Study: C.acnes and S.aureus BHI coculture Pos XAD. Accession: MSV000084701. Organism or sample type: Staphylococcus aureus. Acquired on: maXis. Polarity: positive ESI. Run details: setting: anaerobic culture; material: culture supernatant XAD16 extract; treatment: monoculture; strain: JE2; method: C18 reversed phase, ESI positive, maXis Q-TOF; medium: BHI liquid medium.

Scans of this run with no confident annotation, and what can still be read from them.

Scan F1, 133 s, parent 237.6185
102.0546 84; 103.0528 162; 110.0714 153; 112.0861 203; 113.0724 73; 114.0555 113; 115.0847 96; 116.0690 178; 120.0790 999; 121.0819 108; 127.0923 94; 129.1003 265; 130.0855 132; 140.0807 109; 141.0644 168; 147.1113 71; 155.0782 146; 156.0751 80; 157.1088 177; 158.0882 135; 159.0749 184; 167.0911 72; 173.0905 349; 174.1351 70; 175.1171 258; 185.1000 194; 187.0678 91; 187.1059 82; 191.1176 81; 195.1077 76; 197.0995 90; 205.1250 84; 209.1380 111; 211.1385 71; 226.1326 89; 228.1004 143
No formula scored well. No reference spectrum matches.

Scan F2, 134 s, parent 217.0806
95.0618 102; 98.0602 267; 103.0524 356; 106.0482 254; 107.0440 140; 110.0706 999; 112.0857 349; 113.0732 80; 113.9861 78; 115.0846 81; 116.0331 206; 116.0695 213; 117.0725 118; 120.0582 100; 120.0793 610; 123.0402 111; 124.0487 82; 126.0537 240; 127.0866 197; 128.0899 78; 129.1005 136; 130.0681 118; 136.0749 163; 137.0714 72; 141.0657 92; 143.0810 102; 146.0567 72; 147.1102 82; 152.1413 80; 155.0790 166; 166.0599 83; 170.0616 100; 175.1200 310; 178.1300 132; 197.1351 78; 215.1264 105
Neutral losses: C2H2O3 to 143.0810. Small ions: 127.0866 C6H11N2O+, 116.0695 C5H10NO2+, 116.0331 C4H6NO3+, 110.0706 C5H8N3+, 98.0602 C5H8NO+. No formula scored well. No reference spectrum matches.

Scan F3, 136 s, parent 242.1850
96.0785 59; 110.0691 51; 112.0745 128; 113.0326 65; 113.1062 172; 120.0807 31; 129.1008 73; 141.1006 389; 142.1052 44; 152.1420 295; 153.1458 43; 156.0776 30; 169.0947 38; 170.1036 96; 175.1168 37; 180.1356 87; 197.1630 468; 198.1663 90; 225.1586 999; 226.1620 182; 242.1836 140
Neutral losses: NH3 to 225.1586, CH3NO to 197.1630. Main product ions: 225.1586 C12H21N2O2+, 197.1630 C11H21N2O+, 152.1420 C10H18N+. Likely formula C12H23N3O2 ([M+H]+, ion C12H24N3O2+).
Chance of each structure for C12H23N3O2 [M+H]+: 3-(4-aminobutyl)-6-(2-methylpropyl)piperazine-2,5-dione, CC(C)CC1NC(=O)C(CCCCN)NC1=O, p=0.25; 3-(4-aminobutyl)-6-[(2S)-butan-2-yl]piperazine-2,5-dione, CCC(C)C1NC(=O)C(CCCCN)NC1=O (in silico), p=0.06; none of these, p=0.69

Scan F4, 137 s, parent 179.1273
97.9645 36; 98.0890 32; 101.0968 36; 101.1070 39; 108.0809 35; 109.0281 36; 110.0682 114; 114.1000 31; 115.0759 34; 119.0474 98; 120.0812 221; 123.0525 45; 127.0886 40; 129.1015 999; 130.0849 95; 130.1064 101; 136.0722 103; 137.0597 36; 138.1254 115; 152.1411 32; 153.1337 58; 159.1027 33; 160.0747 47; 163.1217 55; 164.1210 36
No formula scored well. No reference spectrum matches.

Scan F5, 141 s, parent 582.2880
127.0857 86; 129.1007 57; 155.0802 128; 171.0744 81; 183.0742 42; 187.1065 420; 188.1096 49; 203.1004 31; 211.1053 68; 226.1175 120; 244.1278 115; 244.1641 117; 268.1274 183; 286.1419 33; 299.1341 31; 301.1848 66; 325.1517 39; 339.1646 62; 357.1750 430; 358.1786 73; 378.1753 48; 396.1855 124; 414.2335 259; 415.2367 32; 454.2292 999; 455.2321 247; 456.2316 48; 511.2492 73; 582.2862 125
Likely formula C25H39N7O9 ([M+H]+, ion C25H40N7O9+).
Chance of each structure for C25H39N7O9 [M+H]+: CC(N)C(=O)NCC(=O)N1CCCC1C(=O)N1CC(O)CC1C(=O)NCC(=O)N1CCCC1C(=O)NC(C)C(=O)O (in silico), p=0.16; none of these, p=0.84

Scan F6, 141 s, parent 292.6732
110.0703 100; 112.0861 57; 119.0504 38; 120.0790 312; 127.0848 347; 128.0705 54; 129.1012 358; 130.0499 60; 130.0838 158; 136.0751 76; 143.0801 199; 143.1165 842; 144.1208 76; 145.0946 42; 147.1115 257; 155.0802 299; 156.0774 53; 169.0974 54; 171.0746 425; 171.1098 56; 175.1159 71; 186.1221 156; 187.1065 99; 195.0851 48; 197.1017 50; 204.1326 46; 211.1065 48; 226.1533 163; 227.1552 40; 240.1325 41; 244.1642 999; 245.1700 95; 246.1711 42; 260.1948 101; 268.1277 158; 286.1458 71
No formula scored well. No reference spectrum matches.

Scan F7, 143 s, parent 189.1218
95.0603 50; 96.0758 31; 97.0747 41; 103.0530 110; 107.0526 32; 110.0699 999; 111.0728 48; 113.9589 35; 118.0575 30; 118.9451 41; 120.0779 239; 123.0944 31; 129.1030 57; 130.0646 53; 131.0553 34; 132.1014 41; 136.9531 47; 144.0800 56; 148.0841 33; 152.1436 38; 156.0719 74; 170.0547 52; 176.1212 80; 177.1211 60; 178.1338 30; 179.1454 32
Best ion formula, uncertain: C8H17N2O3+. This scan alone may not settle the call.

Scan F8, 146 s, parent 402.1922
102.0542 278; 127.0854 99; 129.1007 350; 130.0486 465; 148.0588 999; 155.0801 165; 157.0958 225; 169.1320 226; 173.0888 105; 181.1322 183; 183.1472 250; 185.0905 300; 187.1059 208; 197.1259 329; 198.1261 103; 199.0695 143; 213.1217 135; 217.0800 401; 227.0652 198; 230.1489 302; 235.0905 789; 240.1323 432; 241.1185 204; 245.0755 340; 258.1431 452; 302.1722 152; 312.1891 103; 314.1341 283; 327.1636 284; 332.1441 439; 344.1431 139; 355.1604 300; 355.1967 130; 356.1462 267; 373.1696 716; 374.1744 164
Small ions: 130.0486 C5H8NO3+, 102.0542 C4H8NO2+. No formula scored well. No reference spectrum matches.

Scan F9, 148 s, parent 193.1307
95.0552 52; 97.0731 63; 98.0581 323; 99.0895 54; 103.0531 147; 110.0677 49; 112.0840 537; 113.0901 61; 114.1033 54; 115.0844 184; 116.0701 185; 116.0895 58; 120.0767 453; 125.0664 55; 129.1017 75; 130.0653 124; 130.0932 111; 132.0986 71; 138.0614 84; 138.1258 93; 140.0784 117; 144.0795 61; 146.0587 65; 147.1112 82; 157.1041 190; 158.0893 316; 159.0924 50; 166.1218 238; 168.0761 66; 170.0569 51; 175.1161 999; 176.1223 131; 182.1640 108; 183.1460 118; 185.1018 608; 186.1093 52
Neutral losses: C6H6 to 115.0844. Small ions: 116.0701 C5H10NO2+, 103.0531 C8H7+. No formula scored well. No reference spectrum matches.

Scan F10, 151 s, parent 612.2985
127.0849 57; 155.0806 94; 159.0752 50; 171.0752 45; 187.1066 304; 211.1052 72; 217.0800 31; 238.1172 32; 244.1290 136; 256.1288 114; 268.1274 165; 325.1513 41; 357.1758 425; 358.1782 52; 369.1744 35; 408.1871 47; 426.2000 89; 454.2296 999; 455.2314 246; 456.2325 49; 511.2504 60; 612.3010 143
Best ion formula, uncertain: C26H42N7O10+.

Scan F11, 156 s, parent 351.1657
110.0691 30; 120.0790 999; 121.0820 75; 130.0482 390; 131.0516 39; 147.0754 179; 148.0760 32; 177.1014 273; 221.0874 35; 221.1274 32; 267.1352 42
Composition C16H23N4O5+; not identified further.

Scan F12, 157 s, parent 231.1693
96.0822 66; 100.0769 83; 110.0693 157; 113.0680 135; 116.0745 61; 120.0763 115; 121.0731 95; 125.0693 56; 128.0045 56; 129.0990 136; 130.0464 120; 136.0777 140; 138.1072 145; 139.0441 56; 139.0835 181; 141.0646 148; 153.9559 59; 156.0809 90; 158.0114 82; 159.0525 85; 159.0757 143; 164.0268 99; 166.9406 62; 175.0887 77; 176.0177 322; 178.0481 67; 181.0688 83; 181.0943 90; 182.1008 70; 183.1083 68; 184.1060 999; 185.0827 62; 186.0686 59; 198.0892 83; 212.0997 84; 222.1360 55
Small ions: 159.0757 C6H11N2O3+. No formula scored well. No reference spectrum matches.

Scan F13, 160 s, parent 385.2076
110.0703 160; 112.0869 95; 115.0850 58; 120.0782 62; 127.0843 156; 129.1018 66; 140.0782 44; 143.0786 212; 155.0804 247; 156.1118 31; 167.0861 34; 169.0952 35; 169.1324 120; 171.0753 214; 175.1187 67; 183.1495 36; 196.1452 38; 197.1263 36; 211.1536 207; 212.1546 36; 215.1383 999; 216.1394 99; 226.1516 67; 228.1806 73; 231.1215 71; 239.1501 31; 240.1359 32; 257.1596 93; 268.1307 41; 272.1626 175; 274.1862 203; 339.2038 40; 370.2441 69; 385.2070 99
Fragment formulas: 215.1383 C10H19N2O3+, 155.0804 C7H11N2O2+. Best ion formula, uncertain: C17H29N4O6+.

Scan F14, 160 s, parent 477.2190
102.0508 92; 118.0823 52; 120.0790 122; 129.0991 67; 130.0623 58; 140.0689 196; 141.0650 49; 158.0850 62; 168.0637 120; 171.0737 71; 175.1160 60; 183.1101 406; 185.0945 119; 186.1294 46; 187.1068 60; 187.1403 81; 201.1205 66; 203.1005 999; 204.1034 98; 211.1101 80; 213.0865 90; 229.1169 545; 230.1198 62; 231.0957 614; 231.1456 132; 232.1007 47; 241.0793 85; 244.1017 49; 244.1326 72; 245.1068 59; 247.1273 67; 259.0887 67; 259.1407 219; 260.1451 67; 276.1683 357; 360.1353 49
Likely formula C19H32N4O10 ([M+H]+, ion C19H33N4O10+). Likely class: Polypeptides.
Chance of each structure for C19H32N4O10 [M+H]+: CC(C)C(NC(=O)C(CCC(=O)O)NC(=O)C(CCC(=O)O)NC(=O)C(N)C(C)O)C(=O)O (in silico), p=0.14; none of these, p=0.86

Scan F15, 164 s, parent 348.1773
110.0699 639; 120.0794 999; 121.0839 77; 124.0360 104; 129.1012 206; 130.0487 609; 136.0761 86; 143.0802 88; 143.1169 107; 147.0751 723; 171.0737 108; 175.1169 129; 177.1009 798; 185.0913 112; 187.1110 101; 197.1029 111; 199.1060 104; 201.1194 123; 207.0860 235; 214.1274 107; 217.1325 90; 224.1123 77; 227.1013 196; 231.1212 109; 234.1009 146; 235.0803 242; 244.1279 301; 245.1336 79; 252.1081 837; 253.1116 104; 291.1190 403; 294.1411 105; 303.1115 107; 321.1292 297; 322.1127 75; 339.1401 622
Small ions: 147.0751 C5H11N2O3+, 143.0802 C6H11N2O2+, 136.0761 C8H10NO+, 130.0487 C5H8NO3+. No formula scored well. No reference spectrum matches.

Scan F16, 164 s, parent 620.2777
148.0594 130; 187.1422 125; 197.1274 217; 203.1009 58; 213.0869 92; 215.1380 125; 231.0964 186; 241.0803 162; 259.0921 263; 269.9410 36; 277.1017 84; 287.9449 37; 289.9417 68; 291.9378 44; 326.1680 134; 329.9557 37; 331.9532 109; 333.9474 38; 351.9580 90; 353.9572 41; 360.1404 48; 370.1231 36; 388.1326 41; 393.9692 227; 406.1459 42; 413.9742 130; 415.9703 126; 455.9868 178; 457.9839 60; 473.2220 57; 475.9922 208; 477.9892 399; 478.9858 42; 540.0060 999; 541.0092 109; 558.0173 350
Assigned ions: 259.0921 C10H15N2O6+, 241.0803 C10H13N2O5+, 231.0964 C9H15N2O5+, 215.1380 C10H19N2O3+, 197.1274 C10H17N2O2+, 148.0594 C5H10NO4+. Likely formula C25H41N5O13 ([M+H]+, ion C25H42N5O13+). Some main peaks are unassigned, so the spectrum may be mixed.
